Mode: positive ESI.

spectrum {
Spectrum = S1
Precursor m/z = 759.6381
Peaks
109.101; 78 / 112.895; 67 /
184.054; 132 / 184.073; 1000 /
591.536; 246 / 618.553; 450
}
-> By mass alone: 109.101 C8H13+. The spectrum may be mixed. Retention time: 14.8 min. CE 30.

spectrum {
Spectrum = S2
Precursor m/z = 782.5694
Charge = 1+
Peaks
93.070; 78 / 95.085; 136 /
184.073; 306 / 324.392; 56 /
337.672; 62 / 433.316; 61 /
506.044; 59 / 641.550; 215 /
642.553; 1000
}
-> Composition C44H81NO8P+; not identified further. Retention time: 14.8 min. CE 30.

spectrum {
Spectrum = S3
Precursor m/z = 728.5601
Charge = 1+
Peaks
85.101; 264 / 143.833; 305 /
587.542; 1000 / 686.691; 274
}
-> Composition C41H79NO7P+; not identified further. This scan alone may not settle the call. Retention time: 14.7 min. CE 30.

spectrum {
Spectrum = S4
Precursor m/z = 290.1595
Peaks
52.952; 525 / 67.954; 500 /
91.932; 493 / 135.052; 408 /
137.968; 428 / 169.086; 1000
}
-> Best ion formula, uncertain: C13H24NO6+. This scan alone may not settle the call. Much of the strong signal is not assigned to this ion. Retention time: 14.7 min. CE 30.

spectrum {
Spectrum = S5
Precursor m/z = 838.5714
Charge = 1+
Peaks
133.075; 55 / 162.956; 206 (C2H5KO4P+) /
166.024; 47 / 184.073; 1000 /
445.161; 51 / 779.496; 137 (C42H77KO8P+ (C3H9N lost)) /
828.995; 47
}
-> Best ion formula, uncertain: C45H86KNO8P+. Retention time: 14.7 min. CE 30.

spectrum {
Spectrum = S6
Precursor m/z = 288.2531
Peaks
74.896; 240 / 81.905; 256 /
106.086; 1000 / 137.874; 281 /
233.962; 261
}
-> Tentatively Lauryl diethanolamide, CCCCCCCCCCCC(=O)N(CCO)CCO or a related isomer (C16H33NO3, [M+H]+). Much of the strong signal is not assigned to this ion. The spectrum may be mixed. Retention time: 14.7 min. CE 30.

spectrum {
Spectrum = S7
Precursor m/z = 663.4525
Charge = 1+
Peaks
186.809; 31 / 439.204; 275 (C26H32O4P+) /
495.266; 1000 (C30H40O4P+) / 496.270; 89 /
551.328; 553 (C34H48O4P+) / 552.333; 43 /
607.392; 220
}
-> Likely Tris(2,4-di-tert-butylphenyl)phosphate, CC(C)(C)c1ccc(OP(=O)(Oc2ccc(C(C)(C)C)cc2C(C)(C)C)Oc2ccc(C(C)(C)C)cc2C(C)(C)C)c(C(C)(C)C)c1 (C42H63O4P, [M+H]+). Retention time: 14.8 min. CE 30.
Chance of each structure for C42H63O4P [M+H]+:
  0.82 Tris(2,4-di-tert-butylphenyl)phosphate, CC(C)(C)c1ccc(OP(=O)(Oc2ccc(C(C)(C)C)cc2C(C)(C)C)Oc2ccc(C(C)(C)C)cc2C(C)(C)C)c(C(C)(C)C)c1
  0.18 other

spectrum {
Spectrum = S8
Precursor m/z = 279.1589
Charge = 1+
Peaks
70.012; 128 / 103.141; 164 /
149.023; 1000 (C8H5O3+)
}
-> C16H23O4+; most likely C16H22O4 as [M+H]+. No structure assigned. Class: Benzene and substituted derivatives. Retention time: 14.8 min. CE 30.
Chance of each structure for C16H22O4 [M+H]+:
  0.30 Dibutyl phthalate, CCCCOC(=O)c1ccccc1C(=O)OCCCC
  0.05 Octyl hydrogen phthalate, CCCCCCCCOC(=O)c1ccccc1C(=O)O
  0.05 Diisobutyl phthalate, CC(C)COC(=O)c1ccccc1C(=O)OCC(C)C
  0.60 other

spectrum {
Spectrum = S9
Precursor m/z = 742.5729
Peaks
83.086; 423 (C6H11+) / 95.086; 263 (C7H11+) /
97.101; 553 (C7H13+) / 111.117; 353 (C8H15+) /
199.844; 216 / 584.687; 207 /
601.557; 1000
}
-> Composition C42H81NO7P+; not identified further. Class: Glycerophospholipids. Retention time: 14.8 min. CE 30.

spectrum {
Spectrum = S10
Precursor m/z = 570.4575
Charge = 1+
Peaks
89.059; 1000 (C4H9O2+) / 133.086; 908 (C6H13O3+) /
177.112; 438 (C8H17O4+) / 332.683; 316
}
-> C29H64NO9+; most likely C29H60O9 as [M+NH4]+. No structure assigned. Retention time: 14.7 min. CE 30.

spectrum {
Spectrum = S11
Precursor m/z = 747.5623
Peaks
95.085; 91 (C7H11+) / 109.101; 74 (C8H13+) /
184.073; 1000 (C5H15NO4P+) / 185.077; 146 /
208.075; 76 (C14H10NO+) / 546.097; 84 /
604.539; 172 / 605.537; 349 (C34H74N2O4P+) /
606.542; 627
}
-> Best ion formula, uncertain: C40H80N2O8P+. This ion alone may not settle the call. Retention time: 14.7 min. CE 30.

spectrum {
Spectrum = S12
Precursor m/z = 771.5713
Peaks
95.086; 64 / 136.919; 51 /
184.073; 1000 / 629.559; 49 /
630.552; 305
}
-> Best ion formula, uncertain: C43H81NO8P+. Class: Glycerophospholipids. The selected precursor is its M+1 isotope peak. Retention time: 14.8 min. CE 30.

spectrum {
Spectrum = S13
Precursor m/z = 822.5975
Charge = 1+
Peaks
87.100; 40 / 95.086; 36 /
146.982; 874 (C2H5NaO4P+) / 147.985; 53 /
184.073; 1000 / 293.061; 31 /
617.551; 43 / 618.552; 126 /
619.561; 197 (C38H76NaO4+) / 639.530; 59 /
640.538; 216 (C36H76NNaO4P+) / 641.539; 375 /
655.566; 70 (C43H75O4+) / 667.561; 31 /
764.533; 114 (C42H78NaO8P+•) / 765.536; 243
}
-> Best ion formula, uncertain: C45H86NNaO8P+. Retention time: 14.7 min. CE 30.

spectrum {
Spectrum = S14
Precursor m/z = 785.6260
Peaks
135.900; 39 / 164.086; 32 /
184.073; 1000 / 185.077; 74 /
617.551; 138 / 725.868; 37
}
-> Best ion formula, uncertain: C45H87NO7P+. Retention time: 14.8 min. CE 30.

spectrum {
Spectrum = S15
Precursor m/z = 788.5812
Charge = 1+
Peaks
102.055; 52 (C4H8NO2+) / 184.052; 36 /
184.073; 1000 (C5H15NO4P+)
}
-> Best ion formula, uncertain: C43H83NO9P+. The spectrum may be mixed. Retention time: 14.7 min. CE 30.

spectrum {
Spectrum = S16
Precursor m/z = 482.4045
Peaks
89.060; 1000 / 133.086; 972 /
136.853; 486 / 283.174; 563 (C12H27O7+) /
323.356; 478
}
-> C25H56NO7+; most likely C25H52O7 as [M+NH4]+. No structure assigned. This scan alone may not settle the call. Retention time: 14.8 min. CE 30.
Chance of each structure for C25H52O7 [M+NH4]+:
  0.34 CCCCCCCCCCCCCOCCOCCOCCOCCOCCOCCO
  0.66 other

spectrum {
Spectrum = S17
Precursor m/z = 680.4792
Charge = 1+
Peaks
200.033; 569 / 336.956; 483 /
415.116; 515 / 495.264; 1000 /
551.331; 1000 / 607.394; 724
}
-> Best ion formula, uncertain: C42H67NO4P+. This scan alone may not settle the call. Retention time: 14.8 min. CE 30.

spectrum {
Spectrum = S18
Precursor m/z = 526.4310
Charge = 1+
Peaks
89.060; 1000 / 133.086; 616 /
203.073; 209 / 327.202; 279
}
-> Best ion formula, uncertain: C27H60NO8+. Retention time: 14.8 min. CE 30.

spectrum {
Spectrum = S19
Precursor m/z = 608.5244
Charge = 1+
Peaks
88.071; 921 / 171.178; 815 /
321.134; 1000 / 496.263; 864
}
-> Best ion formula, uncertain: C37H70NO5+. Much of the strong signal is not assigned to this ion. Retention time: 14.8 min. CE 30.

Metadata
Organism: Caenorhabditis elegans
Acquired on: Thermo Orbitrap ID-X Tribrid
Study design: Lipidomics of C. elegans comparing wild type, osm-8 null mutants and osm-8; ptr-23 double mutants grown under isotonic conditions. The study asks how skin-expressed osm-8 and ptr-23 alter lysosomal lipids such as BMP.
Medium: NGM plates with OP50, 51 mM NaCl
Genotype: wild type
Time: day 1 adult
Method: positive mode lipidomics, C18
Material: whole worms (day 1 adults)
Project: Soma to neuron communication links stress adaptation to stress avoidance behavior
